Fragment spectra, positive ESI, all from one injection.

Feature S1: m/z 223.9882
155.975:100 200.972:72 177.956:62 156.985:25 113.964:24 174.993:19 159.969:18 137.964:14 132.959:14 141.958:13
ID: Likely inorganic or metal-containing ion. Confidence 0.80. Retention 59 s.

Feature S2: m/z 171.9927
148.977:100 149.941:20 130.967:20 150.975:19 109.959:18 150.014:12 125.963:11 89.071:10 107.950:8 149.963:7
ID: Likely inorganic or metal-containing ion. A better scan would help confirm this. Confidence 0.78. Retention 60 s.

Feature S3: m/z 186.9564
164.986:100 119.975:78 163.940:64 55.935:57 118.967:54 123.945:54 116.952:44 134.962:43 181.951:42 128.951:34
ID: Likely inorganic or metal-containing ion. Confidence 0.80. Retention 59 s.

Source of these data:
Mass spectrometer: Q-Exactive
This injection: run type: blank
Title: Mouse Fecal Metabolites
Keywords: Mouse, Fecal, Feces
Repository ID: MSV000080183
